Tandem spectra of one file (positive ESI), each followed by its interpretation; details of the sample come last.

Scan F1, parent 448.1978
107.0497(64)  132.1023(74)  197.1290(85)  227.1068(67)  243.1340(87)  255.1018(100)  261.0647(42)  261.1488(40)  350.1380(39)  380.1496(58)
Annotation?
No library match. No formula scored well. Low-mass fragments fit 132.1023 C6H14NO2+, 107.0497 C7H7O+. Eluted at 3.0 min.

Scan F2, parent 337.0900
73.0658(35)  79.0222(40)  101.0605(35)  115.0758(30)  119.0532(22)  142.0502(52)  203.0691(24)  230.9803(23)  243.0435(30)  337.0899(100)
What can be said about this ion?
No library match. No formula scored well. Low-mass fragments fit 142.0502 C6H8NO3+, 115.0758 C6H11O2+, 101.0605 C5H9O2+. Eluted at 2.9 min.

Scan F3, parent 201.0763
73.0658(100)(C4H9O+)  83.0499(17)(C5H7O+)  101.0240(100)(C4H5O3+)  101.0604(82)(C5H9O2+)  109.0289(25)(C6H5O2+ loss of C3H8O3)  111.0445(42)(C6H7O2+ loss of C3H6O3)  129.0550(90)(C6H9O3+ loss of C3H4O2)  139.0756(59)(C8H11O2+ loss of CH2O3)  155.0703(18)(C8H11O3+ loss of CH2O2)  201.0760(13)(precursor)
Identity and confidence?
Tentative composition C9H13O5+. Eluted at 3.0 min.

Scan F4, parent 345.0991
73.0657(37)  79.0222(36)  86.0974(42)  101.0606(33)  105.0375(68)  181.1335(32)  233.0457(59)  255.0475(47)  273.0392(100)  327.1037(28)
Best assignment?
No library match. No formula scored well. Low-mass fragments fit 101.0606 C5H9O2+, 86.0974 C5H12N+, 73.0657 C4H9O+. Commonly read as 86.0974 (leucine or isoleucine immonium), though other structures fit. Eluted at 2.9 min.

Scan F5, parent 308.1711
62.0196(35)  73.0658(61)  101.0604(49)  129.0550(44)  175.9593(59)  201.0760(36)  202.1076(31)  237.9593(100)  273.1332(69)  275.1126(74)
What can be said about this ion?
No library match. No formula scored well. Low-mass fragments fit 129.0550 C6H9O3+, 101.0604 C5H9O2+, 73.0658 C4H9O+. Eluted at 2.9 min.

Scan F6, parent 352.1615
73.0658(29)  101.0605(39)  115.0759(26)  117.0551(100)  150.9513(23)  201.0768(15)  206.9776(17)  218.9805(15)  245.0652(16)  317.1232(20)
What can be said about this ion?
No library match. No formula scored well. Low-mass fragments fit 117.0551 C5H9O3+, 115.0759 C6H11O2+, 101.0605 C5H9O2+, 73.0658 C4H9O+. Eluted at 2.9 min.

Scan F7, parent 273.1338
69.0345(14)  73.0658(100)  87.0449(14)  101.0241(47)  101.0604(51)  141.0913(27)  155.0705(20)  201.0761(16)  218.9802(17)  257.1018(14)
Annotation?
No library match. Formula candidates: C13H21O6+ (77% of fragment height). Top candidate: [M+H]+ of C13H20O6. Assuming C13H21O6+: main product ions: 257.1018 C12H17O6+, 201.0761 C9H13O5+, 155.0705 C8H11O3+, 141.0913 C8H13O2+, 101.0604 C5H9O2+, 101.0241 C4H5O3+, 87.0449 C4H7O2+, 73.0658 C4H9O+, 69.0345 C4H5O+. Losses from the precursor: C5H8O4 to 141.0913. Eluted at 2.9 min.

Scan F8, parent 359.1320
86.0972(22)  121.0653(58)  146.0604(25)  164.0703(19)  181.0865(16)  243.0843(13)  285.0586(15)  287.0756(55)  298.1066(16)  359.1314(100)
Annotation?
Reads as metal adduct ion. Eluted at 2.9 min.

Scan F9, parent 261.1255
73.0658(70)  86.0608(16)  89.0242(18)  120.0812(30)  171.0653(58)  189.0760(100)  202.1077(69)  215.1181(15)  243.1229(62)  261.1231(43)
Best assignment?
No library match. No formula scored well. Low-mass fragments fit 120.0812 C8H10N+, 89.0242 C3H5O3+, 86.0608 C4H8NO+, 73.0658 C4H9O+. Commonly read as 120.0812 (phenylalanine immonium), though other structures fit. Eluted at 2.9 min.

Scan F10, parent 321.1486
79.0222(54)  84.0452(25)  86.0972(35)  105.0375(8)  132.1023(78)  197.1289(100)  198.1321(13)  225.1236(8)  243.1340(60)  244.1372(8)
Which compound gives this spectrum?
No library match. No formula scored well. Low-mass fragments fit 132.1023 C6H14NO2+, 86.0972 C5H12N+, 84.0452 C4H6NO+. Commonly read as 86.0972 (leucine or isoleucine immonium), 84.0452 (glutamate or glutamine fragment), though other structures fit. Eluted at 3.0 min.

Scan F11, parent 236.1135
73.0658(100)(C4H9O+)  101.0240(34)(C4H5O3+)  101.0604(59)(C5H9O2+)  113.0602(42)(C6H9O2+)  129.0551(52)(C6H9O3+)  155.0703(98)(C8H11O3+ loss of CH7NO3)  173.0814(31)(C8H13O4+ loss of CH5NO2)  183.0656(77)(C9H11O4+ loss of 2 H2O + NH3)  201.0762(85)(C9H13O5+ loss of H2O + NH3)  213.0240(44)
Which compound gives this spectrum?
Tentative composition C9H18NO6+. Eluted at 2.9 min.

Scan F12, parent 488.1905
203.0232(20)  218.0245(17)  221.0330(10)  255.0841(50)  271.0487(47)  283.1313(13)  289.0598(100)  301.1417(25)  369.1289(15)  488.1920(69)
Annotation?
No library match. No formula scored well. Eluted at 2.9 min.

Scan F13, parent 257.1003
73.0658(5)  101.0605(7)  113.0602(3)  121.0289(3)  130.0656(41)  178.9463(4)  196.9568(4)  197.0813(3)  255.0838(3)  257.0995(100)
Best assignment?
Tentative composition C10H18NaO6+. This ion alone may not settle the call. Eluted at 3.2 min.

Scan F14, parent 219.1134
87.0812(8)(C5H11O+)  120.0812(100)(C8H10N+ loss of C4H5NO2)  121.0846(9)  129.0550(8)  146.0603(8)(C9H8NO+ loss of C3H7NO)  146.0967(9)(C10H12N+ loss of C2H3NO2)  174.0917(8)(C11H12NO+ loss of CH3NO)  191.1182(17)(C11H15N2O+ loss of CO)  205.1590(14)  219.1131(28)(precursor)
Annotation?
Ion C12H15N2O2+, likely [M+H]+ of C12H14N2O2; structure open. Eluted at 3.0 min.

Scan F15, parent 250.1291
73.0658(14)(C4H9O+)  87.0449(14)(C4H7O2+)  101.0605(10)(C5H9O2+)  105.0553(9)(C4H9O3+)  111.0445(13)(C6H7O2+)  121.0288(13)(C7H5O2+)  129.0552(100)(C6H9O3+)  130.0584(8)  151.0392(34)(C8H7O3+ loss of C2H13NO3)  215.0916(14)(C10H15O5+ loss of H2O + NH3)
Which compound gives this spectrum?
Tentative composition C10H20NO6+. Eluted at 2.9 min.

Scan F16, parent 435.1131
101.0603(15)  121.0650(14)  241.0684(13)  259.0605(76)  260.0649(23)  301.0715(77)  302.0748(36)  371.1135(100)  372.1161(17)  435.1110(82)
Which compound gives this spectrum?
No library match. No formula scored well. Low-mass fragments fit 101.0603 C5H9O2+. Eluted at 3.0 min.

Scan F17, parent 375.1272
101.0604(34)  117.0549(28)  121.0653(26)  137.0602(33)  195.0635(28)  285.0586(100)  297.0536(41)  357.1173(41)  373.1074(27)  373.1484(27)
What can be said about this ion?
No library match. No formula scored well. Losses from the precursor: H2O to 357.1173, C6H12O6 to 195.0635. Low-mass fragments fit 121.0653 C8H9O+, 117.0549 C5H9O3+, 101.0604 C5H9O2+. Eluted at 3.0 min.

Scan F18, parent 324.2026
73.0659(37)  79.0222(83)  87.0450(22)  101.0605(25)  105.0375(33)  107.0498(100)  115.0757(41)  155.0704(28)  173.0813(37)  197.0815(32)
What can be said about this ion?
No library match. No formula scored well. Low-mass fragments fit 115.0757 C6H11O2+, 107.0498 C7H7O+, 101.0605 C5H9O2+, 87.0450 C4H7O2+. Eluted at 3.0 min.

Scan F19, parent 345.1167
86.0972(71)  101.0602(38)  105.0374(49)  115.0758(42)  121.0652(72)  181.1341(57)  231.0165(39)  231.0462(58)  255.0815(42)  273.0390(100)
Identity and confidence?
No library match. No formula scored well. Low-mass fragments fit 121.0652 C8H9O+, 115.0758 C6H11O2+, 101.0602 C5H9O2+, 86.0972 C5H12N+. Commonly read as 86.0972 (leucine or isoleucine immonium), though other structures fit. Eluted at 3.0 min.

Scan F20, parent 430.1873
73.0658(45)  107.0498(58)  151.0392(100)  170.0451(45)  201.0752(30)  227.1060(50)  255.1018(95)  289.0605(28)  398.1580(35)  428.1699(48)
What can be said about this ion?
Reads as metal adduct ion. Eluted at 2.9 min.

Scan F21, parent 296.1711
73.0658(29)(C4H9O+)  109.0655(26)(C7H9O+)  139.0756(30)(C8H11O2+)  163.0754(27)(C10H11O2+)  181.0862(59)(C10H13O3+)  189.0758(100)  217.0382(25)  235.0487(36)  243.1225(48)(C12H19O5+ loss of 2 H2O + NH3)  261.1333(71)(C12H21O6+ loss of H2O + NH3)
What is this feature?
Ion C12H26NO7+, likely [M+NH4]+ of C12H22O7; structure open. Eluted at 2.9 min.

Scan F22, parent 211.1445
70.0662(25)(C4H8N+)  73.0658(14)(C4H9O+)  86.0972(32)(C5H12N+)  118.0325(27)  123.0445(30)(C7H7O2+ loss of C4H12N2)  127.0394(13)  158.9769(15)  165.0547(22)  193.0499(23)  211.1446(100)(precursor)
What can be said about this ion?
Tentative composition C11H19N2O2+. Class: Carboxylic acids and derivatives. Eluted at 2.9 min.

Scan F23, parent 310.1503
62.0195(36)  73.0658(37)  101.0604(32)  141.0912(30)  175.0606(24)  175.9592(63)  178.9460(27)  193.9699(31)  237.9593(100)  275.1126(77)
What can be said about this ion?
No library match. No formula scored well. Low-mass fragments fit 101.0604 C5H9O2+, 73.0658 C4H9O+. Eluted at 2.9 min.

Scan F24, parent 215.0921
69.0709(13)(C5H9+)  72.0818(13)  73.0658(58)(C4H9O+)  87.0449(49)(C4H7O2+)  100.0764(13)  101.0241(10)(C4H5O3+)  101.0604(100)(C5H9O2+)  115.0394(35)(C5H7O3+)  129.0551(20)(C6H9O3+ loss of C4H6O2)  170.0812(38)
What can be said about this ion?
Tentative composition C10H15O5+. May be an in-source fragment. Eluted at 3.0 min.

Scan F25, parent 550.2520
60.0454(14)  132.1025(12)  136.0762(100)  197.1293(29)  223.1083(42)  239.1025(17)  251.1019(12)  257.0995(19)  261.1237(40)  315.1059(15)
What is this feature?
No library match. No formula scored well. Low-mass fragments fit 136.0762 C8H10NO+, 132.1025 C6H14NO2+. Commonly read as 136.0762 (tyrosine immonium), though other structures fit. Eluted at 3.1 min.

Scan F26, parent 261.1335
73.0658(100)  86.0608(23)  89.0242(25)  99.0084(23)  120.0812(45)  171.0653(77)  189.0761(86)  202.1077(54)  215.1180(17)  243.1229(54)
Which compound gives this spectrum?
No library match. No formula scored well. Losses from the precursor: H2O to 243.1229. Low-mass fragments fit 120.0812 C8H10N+, 99.0084 C4H3O3+, 89.0242 C3H5O3+, 86.0608 C4H8NO+, 73.0658 C4H9O+. Commonly read as 120.0812 (phenylalanine immonium), though other structures fit. Eluted at 3.0 min.

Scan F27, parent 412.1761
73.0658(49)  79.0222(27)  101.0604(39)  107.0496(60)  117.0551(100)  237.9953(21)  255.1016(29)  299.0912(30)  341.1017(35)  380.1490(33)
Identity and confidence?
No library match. Formula candidates: C23H26NO6+ (68% of fragment height). Low-mass fragments fit 117.0551 C5H9O3+, 107.0496 C7H7O+, 101.0604 C5H9O2+. Eluted at 3.0 min.

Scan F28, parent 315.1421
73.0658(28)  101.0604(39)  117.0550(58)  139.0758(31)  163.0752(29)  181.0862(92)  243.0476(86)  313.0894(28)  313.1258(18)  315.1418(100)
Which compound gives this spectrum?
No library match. No formula scored well. Low-mass fragments fit 117.0550 C5H9O3+, 101.0604 C5H9O2+, 73.0658 C4H9O+. Eluted at 2.9 min.

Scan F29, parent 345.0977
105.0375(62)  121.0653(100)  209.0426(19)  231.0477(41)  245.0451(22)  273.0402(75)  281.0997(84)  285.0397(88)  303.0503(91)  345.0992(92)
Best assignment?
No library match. No formula scored well. Low-mass fragments fit 121.0653 C8H9O+. Eluted at 3.1 min.

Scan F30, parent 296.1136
79.0222(67)  84.0452(85)(C4H6NO+)  109.0653(64)(C7H9O+)  139.0758(66)(C8H11O2+)  163.0754(69)(C10H11O2+)  181.0861(94)(C10H13O3+)  189.0759(100)(C8H13O5+)  213.0761(60)(C10H13O5+ loss of C4H5NO)  235.0963(63)(C13H15O4+ loss of CH3NO2)  243.1226(85)
What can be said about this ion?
Ion C14H18NO6+, likely [M+H]+ of C14H17NO6; structure open. Eluted at 3.0 min.

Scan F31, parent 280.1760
73.0658(17)(C4H9O+)  79.0221(18)  101.0604(15)(C5H9O2+)  109.0653(18)(C7H9O+)  111.0082(100)(C5H3O3+)  137.0601(22)(C8H9O2+)  149.0235(12)  180.9844(22)  210.0743(15)  221.0689(21)
Which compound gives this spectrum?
Tentative composition C12H26NO6+. A better scan would help confirm this. Eluted at 3.0 min.

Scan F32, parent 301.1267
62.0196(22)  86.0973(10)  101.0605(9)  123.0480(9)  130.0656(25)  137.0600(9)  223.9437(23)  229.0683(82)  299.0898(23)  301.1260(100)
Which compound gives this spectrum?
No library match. No formula scored well. Low-mass fragments fit 130.0656 C9H8N+, 101.0605 C5H9O2+, 86.0973 C5H12N+. Commonly read as 130.0656 (indole methylene), though other structures fit. Eluted at 3.0 min.

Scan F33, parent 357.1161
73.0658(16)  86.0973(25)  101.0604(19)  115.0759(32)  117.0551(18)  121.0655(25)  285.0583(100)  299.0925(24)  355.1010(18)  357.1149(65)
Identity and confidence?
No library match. No formula scored well. Low-mass fragments fit 121.0655 C8H9O+, 117.0551 C5H9O3+, 115.0759 C6H11O2+, 101.0604 C5H9O2+, 86.0973 C5H12N+. Commonly read as 86.0973 (leucine or isoleucine immonium), though other structures fit. Eluted at 3.0 min.

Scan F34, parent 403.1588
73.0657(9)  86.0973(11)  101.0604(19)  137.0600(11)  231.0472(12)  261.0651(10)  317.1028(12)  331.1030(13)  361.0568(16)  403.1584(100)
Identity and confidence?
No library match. No formula scored well. Low-mass fragments fit 101.0604 C5H9O2+, 86.0973 C5H12N+, 73.0657 C4H9O+. Commonly read as 86.0973 (leucine or isoleucine immonium), though other structures fit. Eluted at 3.0 min.

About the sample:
Species: Fusarium fujikuroi
Mass spectrometer: Q Exactive
Material: culture extract
Medium: low-nitrogen ICI medium (6 mM NH4NO3)
Treatment: unconditioned medium control
Dataset: Fusarium
